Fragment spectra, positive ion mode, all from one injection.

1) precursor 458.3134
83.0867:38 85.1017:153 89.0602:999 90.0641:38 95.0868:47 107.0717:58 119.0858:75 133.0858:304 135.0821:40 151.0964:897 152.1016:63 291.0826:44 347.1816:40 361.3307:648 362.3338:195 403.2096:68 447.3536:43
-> Peaks explained: 361.3307 C21H45O4+, 151.0964 C6H15O4+, 89.0602 C4H9O2+, 85.1017 C6H13+. [M+NH4]+ of C21H44O7S; probably 2-[2-(2-pentadecoxyethoxy)ethoxy]ethyl hydrogen sulfate, CCCCCCCCCCCCCCCOCCOCCOCCOS(=O)(=O)O or a near isomer. Retention 6.2 min.
Structure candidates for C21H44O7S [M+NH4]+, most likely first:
- 0.70 2-[2-(2-pentadecoxyethoxy)ethoxy]ethyl hydrogen sulfate, CCCCCCCCCCCCCCCOCCOCCOCCOS(=O)(=O)O
- 0.30 none of these

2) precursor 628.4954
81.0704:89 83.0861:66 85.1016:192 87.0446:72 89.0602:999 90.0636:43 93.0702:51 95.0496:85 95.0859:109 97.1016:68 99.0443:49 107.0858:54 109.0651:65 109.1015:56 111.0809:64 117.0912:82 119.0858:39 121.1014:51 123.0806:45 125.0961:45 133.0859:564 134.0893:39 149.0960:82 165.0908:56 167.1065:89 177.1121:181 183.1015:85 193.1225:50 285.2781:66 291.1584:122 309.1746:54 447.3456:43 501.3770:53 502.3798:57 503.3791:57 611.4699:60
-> Low-mass fragments fit 95.0859 C7H11+, 89.0602 C4H9O2+, 85.1016 C6H13+. Commonly read as 89.0602 (polyethylene glycol unit), though other structures fit. Formula: undetermined. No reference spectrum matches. Retention 6.1 min.

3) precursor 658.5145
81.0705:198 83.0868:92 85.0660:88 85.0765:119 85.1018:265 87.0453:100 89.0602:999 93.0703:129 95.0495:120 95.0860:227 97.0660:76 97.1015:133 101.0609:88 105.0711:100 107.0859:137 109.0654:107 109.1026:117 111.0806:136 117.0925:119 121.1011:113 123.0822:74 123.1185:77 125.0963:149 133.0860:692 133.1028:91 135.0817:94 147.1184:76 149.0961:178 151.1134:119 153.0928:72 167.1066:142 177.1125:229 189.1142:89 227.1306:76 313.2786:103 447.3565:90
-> Low-mass fragments fit 95.0860 C7H11+, 89.0602 C4H9O2+, 85.1018 C6H13+. Commonly read as 89.0602 (polyethylene glycol unit), though other structures fit. Formula: undetermined. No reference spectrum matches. Retention 6.1 min.

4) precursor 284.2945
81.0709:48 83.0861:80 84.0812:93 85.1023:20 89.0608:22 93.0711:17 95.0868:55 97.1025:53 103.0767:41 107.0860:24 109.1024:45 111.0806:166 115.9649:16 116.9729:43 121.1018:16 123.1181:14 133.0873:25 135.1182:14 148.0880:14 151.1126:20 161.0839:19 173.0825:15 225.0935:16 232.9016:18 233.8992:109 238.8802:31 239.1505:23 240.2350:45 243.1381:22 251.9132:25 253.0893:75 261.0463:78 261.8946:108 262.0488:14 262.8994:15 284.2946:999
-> Fragment formulas: 111.0806 C7H11O+, 84.0812 C5H10N+, 83.0861 C6H11+. Ion C18H38NO+, likely [M+H]+ of C18H37NO; structure open. Retention 6.2 min.

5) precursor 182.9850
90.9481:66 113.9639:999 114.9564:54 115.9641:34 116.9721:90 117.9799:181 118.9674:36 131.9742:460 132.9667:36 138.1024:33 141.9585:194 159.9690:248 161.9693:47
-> Likely inorganic or metal-containing ion. Retention 6.2 min.

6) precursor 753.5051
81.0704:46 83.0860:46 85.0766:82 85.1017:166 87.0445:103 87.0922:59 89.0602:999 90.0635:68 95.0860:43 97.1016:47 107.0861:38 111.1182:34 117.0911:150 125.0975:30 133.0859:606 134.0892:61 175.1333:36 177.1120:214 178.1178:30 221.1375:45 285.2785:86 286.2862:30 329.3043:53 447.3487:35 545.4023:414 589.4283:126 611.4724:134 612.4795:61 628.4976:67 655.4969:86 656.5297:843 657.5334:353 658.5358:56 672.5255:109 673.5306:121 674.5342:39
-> Low-mass fragments fit 117.0911 C6H13O2+, 89.0602 C4H9O2+, 85.1017 C6H13+. Commonly read as 89.0602 (polyethylene glycol unit), though other structures fit. Formula: undetermined. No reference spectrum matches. Retention 6.1 min.

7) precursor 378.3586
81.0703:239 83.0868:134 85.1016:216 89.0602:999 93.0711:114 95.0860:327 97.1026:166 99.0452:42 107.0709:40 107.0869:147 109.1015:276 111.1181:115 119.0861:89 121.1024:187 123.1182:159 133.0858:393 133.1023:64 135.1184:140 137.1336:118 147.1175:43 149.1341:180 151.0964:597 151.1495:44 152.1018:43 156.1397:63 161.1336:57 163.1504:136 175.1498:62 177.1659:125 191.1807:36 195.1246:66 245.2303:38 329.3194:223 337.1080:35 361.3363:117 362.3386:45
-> Best ion formula, uncertain: C21H48NO4+. A better scan would help confirm this. Retention 6.2 min.
Structure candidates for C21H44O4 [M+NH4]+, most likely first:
- 0.29 2-[2-(2-pentadecoxyethoxy)ethoxy]ethanol, CCCCCCCCCCCCCCCOCCOCCOCCO
- 0.71 none of these

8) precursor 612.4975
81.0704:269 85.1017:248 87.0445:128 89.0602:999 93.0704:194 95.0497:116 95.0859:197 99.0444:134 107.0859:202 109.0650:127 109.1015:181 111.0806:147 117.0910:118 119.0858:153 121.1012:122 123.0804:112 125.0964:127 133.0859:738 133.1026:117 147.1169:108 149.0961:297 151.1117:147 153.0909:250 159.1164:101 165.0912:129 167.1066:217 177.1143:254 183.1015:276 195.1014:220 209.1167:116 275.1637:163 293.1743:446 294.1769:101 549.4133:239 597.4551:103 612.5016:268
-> Low-mass fragments fit 89.0602 C4H9O2+, 85.1017 C6H13+, 81.0704 C6H9+. Commonly read as 89.0602 (polyethylene glycol unit), though other structures fit. Formula: undetermined. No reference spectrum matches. Retention 6.1 min.

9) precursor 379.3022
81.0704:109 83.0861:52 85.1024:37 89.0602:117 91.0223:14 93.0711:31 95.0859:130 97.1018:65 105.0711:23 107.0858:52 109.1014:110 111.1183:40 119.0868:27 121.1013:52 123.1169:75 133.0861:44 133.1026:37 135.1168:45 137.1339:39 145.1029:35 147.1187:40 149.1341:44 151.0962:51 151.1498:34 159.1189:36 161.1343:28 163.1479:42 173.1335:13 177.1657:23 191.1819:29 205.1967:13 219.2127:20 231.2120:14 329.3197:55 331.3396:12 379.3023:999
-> Low-mass fragments fit 109.1014 C8H13+, 95.0859 C7H11+, 89.0602 C4H9O2+. Commonly read as 89.0602 (polyethylene glycol unit), though other structures fit. Formula: undetermined. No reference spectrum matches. Retention 6.2 min.

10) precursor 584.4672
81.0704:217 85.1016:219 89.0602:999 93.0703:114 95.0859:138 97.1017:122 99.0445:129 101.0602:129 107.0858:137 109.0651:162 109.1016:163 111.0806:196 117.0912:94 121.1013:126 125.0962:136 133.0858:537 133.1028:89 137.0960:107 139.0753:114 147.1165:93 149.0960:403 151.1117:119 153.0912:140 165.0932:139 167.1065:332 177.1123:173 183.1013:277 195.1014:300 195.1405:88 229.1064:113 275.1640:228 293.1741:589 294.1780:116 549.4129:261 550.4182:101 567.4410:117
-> Mass differences fit NH3 to 567.4410. Low-mass fragments fit 89.0602 C4H9O2+, 85.1016 C6H13+, 81.0704 C6H9+. Commonly read as 89.0602 (polyethylene glycol unit), though other structures fit. Formula: undetermined. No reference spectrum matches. Retention 6.1 min.

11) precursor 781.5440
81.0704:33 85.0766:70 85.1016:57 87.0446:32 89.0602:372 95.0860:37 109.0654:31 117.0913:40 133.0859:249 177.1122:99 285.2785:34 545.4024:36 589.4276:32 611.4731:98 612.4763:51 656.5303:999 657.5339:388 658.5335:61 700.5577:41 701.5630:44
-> Low-mass fragments fit 89.0602 C4H9O2+, 85.1016 C6H13+, 85.0766 C4H9N2+. Commonly read as 89.0602 (polyethylene glycol unit), though other structures fit. Formula: undetermined. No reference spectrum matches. Retention 6.1 min.

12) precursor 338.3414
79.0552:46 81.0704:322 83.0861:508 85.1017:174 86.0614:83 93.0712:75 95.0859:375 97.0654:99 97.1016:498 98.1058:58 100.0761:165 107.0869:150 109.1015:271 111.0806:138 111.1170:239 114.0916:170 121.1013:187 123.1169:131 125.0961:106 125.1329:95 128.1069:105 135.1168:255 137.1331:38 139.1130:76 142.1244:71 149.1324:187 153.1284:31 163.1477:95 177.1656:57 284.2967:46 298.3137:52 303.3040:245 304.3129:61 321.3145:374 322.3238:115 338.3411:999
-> Mass differences fit NH3 to 321.3145, H2O + NH3 to 303.3040. Peaks explained: 97.1016 C7H13+, 83.0861 C6H11+. Ion C22H44NO+, likely [M+H]+ of C22H43NO; structure open. Class: Fatty Acyls. Retention 6.2 min.

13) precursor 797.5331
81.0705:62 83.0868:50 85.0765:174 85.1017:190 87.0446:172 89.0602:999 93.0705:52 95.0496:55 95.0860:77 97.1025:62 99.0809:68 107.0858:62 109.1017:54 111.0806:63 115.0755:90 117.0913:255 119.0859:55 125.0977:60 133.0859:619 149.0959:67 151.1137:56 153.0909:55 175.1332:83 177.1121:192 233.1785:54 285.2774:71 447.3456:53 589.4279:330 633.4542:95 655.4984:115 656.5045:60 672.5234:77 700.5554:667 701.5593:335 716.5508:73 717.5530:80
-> Low-mass fragments fit 117.0913 C6H13O2+, 89.0602 C4H9O2+, 85.1017 C6H13+. Commonly read as 89.0602 (polyethylene glycol unit), though other structures fit. Formula: undetermined. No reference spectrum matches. Retention 6.1 min.

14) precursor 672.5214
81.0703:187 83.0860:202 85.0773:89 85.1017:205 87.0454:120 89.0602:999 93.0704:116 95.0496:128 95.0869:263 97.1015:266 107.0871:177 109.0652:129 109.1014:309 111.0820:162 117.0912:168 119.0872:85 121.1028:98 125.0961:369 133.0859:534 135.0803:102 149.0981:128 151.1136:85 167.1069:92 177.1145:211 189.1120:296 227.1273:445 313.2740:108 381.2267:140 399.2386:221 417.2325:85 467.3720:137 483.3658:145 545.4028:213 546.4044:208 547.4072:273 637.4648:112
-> Low-mass fragments fit 109.1014 C8H13+, 97.1015 C7H13+, 89.0602 C4H9O2+. Commonly read as 89.0602 (polyethylene glycol unit), though other structures fit. Formula: undetermined. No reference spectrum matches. Retention 6.1 min.

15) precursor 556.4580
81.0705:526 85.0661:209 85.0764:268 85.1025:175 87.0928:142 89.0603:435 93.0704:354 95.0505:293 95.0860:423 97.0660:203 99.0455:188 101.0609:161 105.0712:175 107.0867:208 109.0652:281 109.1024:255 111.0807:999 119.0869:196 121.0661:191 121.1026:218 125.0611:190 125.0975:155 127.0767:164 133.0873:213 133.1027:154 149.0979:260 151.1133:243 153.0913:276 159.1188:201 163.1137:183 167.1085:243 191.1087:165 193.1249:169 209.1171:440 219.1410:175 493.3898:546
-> Low-mass fragments fit 111.0807 C7H11O+, 89.0603 C4H9O2+, 81.0705 C6H9+. Commonly read as 89.0603 (polyethylene glycol unit), though other structures fit. Formula: undetermined. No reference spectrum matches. Retention 6.2 min.

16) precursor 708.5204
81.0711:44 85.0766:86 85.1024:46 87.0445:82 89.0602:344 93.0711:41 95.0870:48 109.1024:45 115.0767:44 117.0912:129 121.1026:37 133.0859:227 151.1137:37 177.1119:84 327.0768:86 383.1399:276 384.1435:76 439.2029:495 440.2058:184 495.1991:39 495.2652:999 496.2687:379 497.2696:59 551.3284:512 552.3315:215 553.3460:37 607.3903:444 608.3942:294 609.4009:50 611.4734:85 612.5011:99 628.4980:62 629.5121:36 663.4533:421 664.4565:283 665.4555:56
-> Low-mass fragments fit 117.0912 C6H13O2+, 89.0602 C4H9O2+, 85.0766 C4H9N2+. Commonly read as 89.0602 (polyethylene glycol unit), though other structures fit. Formula: undetermined. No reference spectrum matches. Retention 6.2 min.

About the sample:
Listed for the study as a whole: Homo sapiens, environmental samples
MS platform: Orbitrap (Q-Exactive)
Study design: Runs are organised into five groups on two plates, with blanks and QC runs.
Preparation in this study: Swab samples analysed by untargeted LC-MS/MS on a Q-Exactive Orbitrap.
Material: swab
